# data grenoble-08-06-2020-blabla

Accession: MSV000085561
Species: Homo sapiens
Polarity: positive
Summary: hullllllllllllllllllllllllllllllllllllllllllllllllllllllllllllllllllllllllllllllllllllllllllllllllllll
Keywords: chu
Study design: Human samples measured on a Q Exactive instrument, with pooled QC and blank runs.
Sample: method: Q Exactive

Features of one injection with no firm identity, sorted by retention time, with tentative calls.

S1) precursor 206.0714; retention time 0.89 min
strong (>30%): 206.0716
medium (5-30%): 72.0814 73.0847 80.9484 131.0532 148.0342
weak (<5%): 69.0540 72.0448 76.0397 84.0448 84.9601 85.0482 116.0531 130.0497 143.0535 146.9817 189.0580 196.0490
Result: Fragments with one fitting formula: 130.0497 C5H8NO3+, 84.0448 C4H6NO+, 76.0397 C2H6NO2+, 72.0814 C4H10N+, 72.0448 C3H6NO+.

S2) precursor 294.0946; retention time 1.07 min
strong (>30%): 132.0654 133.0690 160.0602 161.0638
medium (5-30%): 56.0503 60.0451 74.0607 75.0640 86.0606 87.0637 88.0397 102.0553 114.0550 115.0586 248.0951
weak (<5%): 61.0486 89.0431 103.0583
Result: Fragments with one fitting formula: 132.0654 C5H10NO3+, 114.0550 C5H8NO2+, 102.0553 C4H8NO2+, 88.0397 C3H6NO2+, 86.0606 C4H8NO+, 74.0607 C3H8NO+.

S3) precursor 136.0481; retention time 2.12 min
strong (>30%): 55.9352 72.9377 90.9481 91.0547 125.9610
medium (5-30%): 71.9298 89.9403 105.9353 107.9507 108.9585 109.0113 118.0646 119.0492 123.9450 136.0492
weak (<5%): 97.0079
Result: Likely inorganic or metal-containing ion.
